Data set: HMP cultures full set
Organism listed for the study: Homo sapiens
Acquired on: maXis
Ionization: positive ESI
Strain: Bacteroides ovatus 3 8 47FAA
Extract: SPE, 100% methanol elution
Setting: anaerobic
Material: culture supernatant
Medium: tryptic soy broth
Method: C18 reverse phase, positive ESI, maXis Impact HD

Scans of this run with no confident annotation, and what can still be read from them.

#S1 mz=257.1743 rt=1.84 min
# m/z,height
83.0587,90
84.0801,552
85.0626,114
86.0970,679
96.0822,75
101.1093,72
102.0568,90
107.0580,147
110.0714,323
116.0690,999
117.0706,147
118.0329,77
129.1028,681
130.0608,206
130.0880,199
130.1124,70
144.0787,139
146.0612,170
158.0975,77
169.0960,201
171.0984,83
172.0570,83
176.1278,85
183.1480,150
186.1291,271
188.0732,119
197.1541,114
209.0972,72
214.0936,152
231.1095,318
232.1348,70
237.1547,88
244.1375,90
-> Small ions: 86.0970 C5H12N+, 84.0801 C5H10N+. Often a marker: 86.0970 (leucine or isoleucine immonium), 84.0801 (lysine or pipecolate immonium); isomers are possible. Formula: undetermined. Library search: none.

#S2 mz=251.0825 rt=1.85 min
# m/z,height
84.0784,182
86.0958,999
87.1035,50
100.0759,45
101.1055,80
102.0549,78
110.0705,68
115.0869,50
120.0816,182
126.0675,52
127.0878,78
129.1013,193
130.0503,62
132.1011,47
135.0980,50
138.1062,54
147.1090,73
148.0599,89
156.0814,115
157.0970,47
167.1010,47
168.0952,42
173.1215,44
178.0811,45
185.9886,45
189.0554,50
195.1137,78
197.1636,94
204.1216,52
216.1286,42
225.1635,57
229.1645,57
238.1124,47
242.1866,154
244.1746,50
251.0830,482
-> Likely formula C10H16N2O2S ([M+Na]+, ion C10H16N2NaO2S+). Another ion of the same compound would help confirm this. Confidence 0.83.
Assigned peaks: 86.0958 C5H12N+; 100.0759 C5H10NO+; 102.0549 C4H8NO2+; 115.0869 C5H11N2O+; 120.0816 C8H10N+; 129.1013 C6H13N2O+; 132.1011 C6H14NO2+; 251.0830 C10H16N2NaO2S+ precursor

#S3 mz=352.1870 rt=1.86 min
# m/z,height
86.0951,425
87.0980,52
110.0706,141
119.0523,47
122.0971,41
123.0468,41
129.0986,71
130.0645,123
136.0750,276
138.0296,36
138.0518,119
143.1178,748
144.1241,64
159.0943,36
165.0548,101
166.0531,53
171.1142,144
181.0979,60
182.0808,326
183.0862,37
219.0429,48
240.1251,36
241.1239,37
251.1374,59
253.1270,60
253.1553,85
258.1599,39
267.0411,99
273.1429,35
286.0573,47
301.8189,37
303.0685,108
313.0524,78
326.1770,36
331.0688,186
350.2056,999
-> Composition C17H26N3O5+; not identified further. Confidence 0.99.
Assigned peaks: 86.0951 C5H12N+; 110.0706 C5H8N3+; 122.0971 C8H12N+; 130.0645 C9H8N+; 136.0750 C8H10NO+; 143.1178 C7H15N2O+; 165.0548 C9H9O3+; 182.0808 C9H12NO3+; 251.1374 C13H19N2O3+; 253.1553 C13H21N2O3+

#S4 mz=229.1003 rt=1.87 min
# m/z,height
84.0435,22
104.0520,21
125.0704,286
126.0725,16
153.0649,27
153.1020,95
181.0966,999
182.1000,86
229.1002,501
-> Tentatively cyclo(methionylpropyl), CSCCC1NC(=O)C2CCCN2C1=O or a related isomer (C10H16N2O2S, [M+H]+). Confidence 0.60.
Candidates for C10H16N2O2S [M+H]+, with the chance of each: cyclo(methionylpropyl), CSCCC1NC(=O)C2CCCN2C1=O (0.60); something else (0.40)
Assigned peaks: 125.0704 C6H9N2O+; 153.1020 C8H13N2O+; 181.0966 C9H13N2O2+; 229.1002 C10H17N2O2S+ precursor

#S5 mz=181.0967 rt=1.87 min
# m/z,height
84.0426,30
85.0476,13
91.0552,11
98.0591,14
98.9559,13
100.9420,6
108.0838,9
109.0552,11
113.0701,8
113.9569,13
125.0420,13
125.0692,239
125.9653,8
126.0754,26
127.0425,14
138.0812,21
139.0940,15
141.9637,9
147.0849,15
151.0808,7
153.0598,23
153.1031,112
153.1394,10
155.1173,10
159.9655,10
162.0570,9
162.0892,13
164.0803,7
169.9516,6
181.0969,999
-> Composition C9H13N2O2+; not identified further. This scan alone may not settle the call.

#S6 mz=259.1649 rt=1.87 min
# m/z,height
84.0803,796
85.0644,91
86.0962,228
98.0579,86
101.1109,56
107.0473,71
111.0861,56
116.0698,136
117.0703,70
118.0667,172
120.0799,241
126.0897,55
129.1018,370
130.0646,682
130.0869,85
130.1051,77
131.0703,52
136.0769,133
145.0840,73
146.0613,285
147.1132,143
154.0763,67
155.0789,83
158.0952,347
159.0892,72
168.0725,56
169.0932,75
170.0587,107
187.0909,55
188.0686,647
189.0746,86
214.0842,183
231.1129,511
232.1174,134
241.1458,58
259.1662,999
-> Likely formula C12H22N2O4 ([M+H]+, ion C12H23N2O4+). This scan alone may not settle the call. Confidence 0.85.
Candidates for C12H22N2O4 [M+H]+, with the chance of each: N6-Cyclopentyloxycarbon-yl-lysine (Cyc), NC(CCCCNC(=O)OC1CCCC1)C(=O)O (0.07); NCCCCC(NC(=O)C1CCOCC1)C(=O)O (in silico) (0.04); something else (0.89)
Assigned peaks: 84.0803 C5H10N+; 85.0644 C5H9O+; 86.0962 C5H12N+; 116.0698 C5H10NO2+; 117.0703 C9H9+; 120.0799 C8H10N+; 126.0897 C7H12NO+; 129.1018 C6H13N2O+; 130.0646 C9H8N+; 130.0869 C6H12NO2+; 147.1132 C6H15N2O2+; 158.0952 C11H12N+; 259.1662 C12H23N2O4+ precursor

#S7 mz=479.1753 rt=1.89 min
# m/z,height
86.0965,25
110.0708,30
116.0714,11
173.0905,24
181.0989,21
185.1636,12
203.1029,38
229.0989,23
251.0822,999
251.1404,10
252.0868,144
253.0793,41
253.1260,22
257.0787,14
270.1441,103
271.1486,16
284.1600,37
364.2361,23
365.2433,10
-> Ion formula probably C20H32N4NaO4S2+. This scan alone may not settle the call. Confidence 0.83.

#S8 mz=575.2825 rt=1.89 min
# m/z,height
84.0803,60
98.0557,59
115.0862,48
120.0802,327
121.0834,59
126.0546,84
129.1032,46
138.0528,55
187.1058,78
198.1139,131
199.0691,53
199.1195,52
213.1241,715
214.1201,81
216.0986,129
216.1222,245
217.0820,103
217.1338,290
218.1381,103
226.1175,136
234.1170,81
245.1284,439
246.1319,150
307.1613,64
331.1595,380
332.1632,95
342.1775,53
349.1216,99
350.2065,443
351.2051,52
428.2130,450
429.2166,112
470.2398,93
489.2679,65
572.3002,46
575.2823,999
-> Tentatively NC(=O)CCC(NC(=O)C1CCCN1C(=O)C1CCCN1C(=O)C(N)Cc1ccccc1)C(=O)NC(CO)C(=O)O or a related isomer (C27H38N6O8, [M+H]+). Confidence 0.68.
Candidates for C27H38N6O8 [M+H]+, with the chance of each: NC(=O)CCC(NC(=O)C1CCCN1C(=O)C1CCCN1C(=O)C(N)Cc1ccccc1)C(=O)NC(CO)C(=O)O (0.68); something else (0.32)
Assigned peaks: 84.0803 C5H10N+; 115.0862 C5H11N2O+; 120.0802 C8H10N+; 126.0546 C6H8NO2+; 198.1139 C13H14N2+•; 213.1241 C10H17N2O3+; 217.1338 C13H17N2O+; 226.1175 C10H16N3O3+; 234.1170 C7H16N5O4+; 245.1284 C14H17N2O2+; 307.1613 C11H23N4O6+; 331.1595 C13H23N4O6+; 350.2065 C18H28N3O4+; 351.2051 C22H27N2O2+; 428.2130 C18H30N5O7+; 470.2398 C24H32N5O5+; 575.2823 C27H39N6O8+ precursor

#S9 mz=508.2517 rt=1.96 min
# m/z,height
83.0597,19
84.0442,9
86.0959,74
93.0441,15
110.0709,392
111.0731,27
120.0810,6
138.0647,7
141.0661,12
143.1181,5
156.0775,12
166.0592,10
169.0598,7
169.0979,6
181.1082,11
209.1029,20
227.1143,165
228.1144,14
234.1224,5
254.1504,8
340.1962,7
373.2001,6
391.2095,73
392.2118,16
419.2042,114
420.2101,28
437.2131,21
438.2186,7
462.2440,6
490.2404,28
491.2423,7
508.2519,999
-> Likely formula C22H33N7O7 ([M+H]+, ion C22H34N7O7+). Confidence 0.89.
Candidates for C22H33N7O7 [M+H]+, with the chance of each: CC(C)CC(NC(=O)CNC(=O)C1CCC(=O)N1)C(=O)NC(Cc1cnc[nH]1)C(=O)NC(C)C(=O)O (in silico) (0.12); CCC(C)C(NC(=O)CNC(=O)C1CCC(=O)N1)C(=O)NC(Cc1cnc[nH]1)C(=O)NC(C)C(=O)O (in silico) (0.07); something else (0.81)
Assigned peaks: 83.0597 C4H7N2+; 86.0959 C5H12N+; 110.0709 C5H8N3+; 209.1029 C9H13N4O2+; 419.2042 C19H27N6O5+; 437.2131 C19H29N6O6+; 490.2404 C22H32N7O6+; 508.2519 C22H34N7O7+ precursor

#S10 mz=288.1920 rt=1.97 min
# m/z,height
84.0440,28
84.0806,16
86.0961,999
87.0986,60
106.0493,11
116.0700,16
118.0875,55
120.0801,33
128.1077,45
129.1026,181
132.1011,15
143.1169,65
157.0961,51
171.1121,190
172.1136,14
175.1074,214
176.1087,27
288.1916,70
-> Tentatively Ile-Gly-Val, CCC(C)C(N)C(=O)NCC(=O)NC(C(=O)O)C(C)C or a related isomer (C13H25N3O4, [M+H]+). Confidence 0.56.
Candidates for C13H25N3O4 [M+H]+, with the chance of each: Ile-Gly-Val, CCC(C)C(N)C(=O)NCC(=O)NC(C(=O)O)C(C)C (0.56); Leu-Gly-Val, CC(C)CC(N)C(=O)NCC(=O)NC(C(=O)O)C(C)C (0.06); something else (0.38)
Assigned peaks: 86.0961 C5H12N+; 128.1077 C7H14NO+; 129.1026 C6H13N2O+; 143.1169 C7H15N2O+; 157.0961 C7H13N2O2+; 171.1121 C8H15N2O2+; 175.1074 C7H15N2O3+; 288.1916 C13H26N3O4+ precursor

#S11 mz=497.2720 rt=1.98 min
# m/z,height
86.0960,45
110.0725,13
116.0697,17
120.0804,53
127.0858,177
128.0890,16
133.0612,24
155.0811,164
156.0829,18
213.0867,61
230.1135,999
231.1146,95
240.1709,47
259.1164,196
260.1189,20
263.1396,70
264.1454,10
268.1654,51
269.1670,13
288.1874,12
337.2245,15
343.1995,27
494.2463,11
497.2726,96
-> Tentatively CCC(C)C(NC(=O)C1CCCN1C(=O)CN)C(=O)N1CCCC1C(=O)NC(CC(N)=O)C(=O)O or a related isomer (C22H36N6O7, [M+H]+). Class: Polypeptides. Confidence 0.52.
Candidates for C22H36N6O7 [M+H]+, with the chance of each: CCC(C)C(NC(=O)C1CCCN1C(=O)CN)C(=O)N1CCCC1C(=O)NC(CC(N)=O)C(=O)O (0.30); CC(C)CC(NC(=O)C1CCCN1C(=O)CN)C(=O)N1CCCC1C(=O)NC(CC(N)=O)C(=O)O (in silico) (0.10); something else (0.60)
Assigned peaks: 86.0960 C5H12N+; 120.0804 C8H10N+; 127.0858 C6H11N2O+; 155.0811 C7H11N2O2+; 230.1135 C9H16N3O4+; 240.1709 C12H22N3O2+; 263.1396 C14H19N2O3+; 268.1654 C13H22N3O3+; 497.2726 C22H37N6O7+ precursor

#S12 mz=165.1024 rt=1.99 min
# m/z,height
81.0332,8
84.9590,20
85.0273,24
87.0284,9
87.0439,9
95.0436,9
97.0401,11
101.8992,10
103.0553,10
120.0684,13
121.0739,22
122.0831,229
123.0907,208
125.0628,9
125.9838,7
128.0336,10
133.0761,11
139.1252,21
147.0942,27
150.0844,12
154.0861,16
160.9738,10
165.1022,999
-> Likely formula C9H12N2O ([M+H]+, ion C9H13N2O+). This scan alone may not settle the call. Confidence 0.76.
Assigned peaks: 97.0401 C4H5N2O+; 122.0831 C7H10N2+•; 123.0907 C7H11N2+; 133.0761 C8H9N2+; 165.1022 C9H13N2O+ precursor

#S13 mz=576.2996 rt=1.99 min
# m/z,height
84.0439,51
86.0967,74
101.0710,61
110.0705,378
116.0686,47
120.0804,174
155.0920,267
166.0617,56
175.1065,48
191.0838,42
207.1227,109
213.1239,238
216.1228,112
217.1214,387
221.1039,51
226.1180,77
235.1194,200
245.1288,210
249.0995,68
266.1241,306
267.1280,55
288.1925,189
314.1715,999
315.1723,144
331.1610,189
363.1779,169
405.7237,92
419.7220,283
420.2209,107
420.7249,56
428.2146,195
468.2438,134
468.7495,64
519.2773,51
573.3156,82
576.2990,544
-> Ion formula probably C28H42N5O8+. This scan alone may not settle the call. Confidence 0.59.
Assigned peaks: 84.0439 C4H6NO+; 86.0967 C5H12N+; 101.0710 C4H9N2O+; 110.0705 C5H8N3+; 120.0804 C8H10N+; 155.0920 C6H11N4O+; 175.1065 C7H15N2O3+; 191.0838 C15H11+; 213.1239 C10H17N2O3+; 217.1214 C14H17O2+; 226.1180 C10H16N3O3+; 245.1288 C14H17N2O2+; 331.1610 C13H23N4O6+; 363.1779 C20H27O6+; 420.2209 C20H30N5O5+; 468.2438 C21H34N5O7+; 519.2773 C26H39N4O7+; 576.2990 C28H42N5O8+ precursor

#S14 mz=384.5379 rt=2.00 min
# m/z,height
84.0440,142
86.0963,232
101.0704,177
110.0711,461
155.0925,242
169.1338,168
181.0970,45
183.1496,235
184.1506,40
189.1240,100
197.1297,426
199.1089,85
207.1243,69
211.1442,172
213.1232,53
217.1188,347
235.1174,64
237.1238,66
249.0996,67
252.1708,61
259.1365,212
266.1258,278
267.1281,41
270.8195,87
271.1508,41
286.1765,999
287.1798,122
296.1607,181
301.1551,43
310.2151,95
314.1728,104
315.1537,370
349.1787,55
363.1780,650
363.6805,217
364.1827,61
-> Small ions: 169.1338 C9H17N2O+, 101.0704 C4H9N2O+, 86.0963 C5H12N+, 84.0440 C4H6NO+. Often a marker: 86.0963 (leucine or isoleucine immonium); isomers are possible. Formula: undetermined. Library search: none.

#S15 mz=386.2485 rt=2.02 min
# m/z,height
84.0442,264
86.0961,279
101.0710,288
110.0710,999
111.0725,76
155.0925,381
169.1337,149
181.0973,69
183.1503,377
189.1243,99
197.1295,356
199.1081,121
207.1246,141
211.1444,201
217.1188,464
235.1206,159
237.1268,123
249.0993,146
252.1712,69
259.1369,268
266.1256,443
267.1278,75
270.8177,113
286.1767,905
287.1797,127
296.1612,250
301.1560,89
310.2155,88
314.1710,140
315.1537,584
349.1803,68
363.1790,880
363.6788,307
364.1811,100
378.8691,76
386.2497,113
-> Ion formula probably C18H33N4O5+. The selected precursor is its M+1 isotope peak. Confidence 0.77.

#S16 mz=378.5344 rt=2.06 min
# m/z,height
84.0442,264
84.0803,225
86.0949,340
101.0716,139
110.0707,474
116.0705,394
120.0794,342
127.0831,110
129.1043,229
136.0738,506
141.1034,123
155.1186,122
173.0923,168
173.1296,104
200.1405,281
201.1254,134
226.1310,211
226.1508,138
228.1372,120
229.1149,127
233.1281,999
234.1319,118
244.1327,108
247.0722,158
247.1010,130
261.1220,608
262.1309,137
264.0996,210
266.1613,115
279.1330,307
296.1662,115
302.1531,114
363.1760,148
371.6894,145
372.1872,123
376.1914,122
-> Small ions: 116.0705 C5H10NO2+, 101.0716 C4H9N2O+, 86.0949 C5H12N+, 84.0803 C5H10N+, 84.0442 C4H6NO+. Often a marker: 86.0949 (leucine or isoleucine immonium), 84.0803 (lysine or pipecolate immonium), 84.0442 (glutamate or glutamine fragment); isomers are possible. Formula: undetermined. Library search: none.
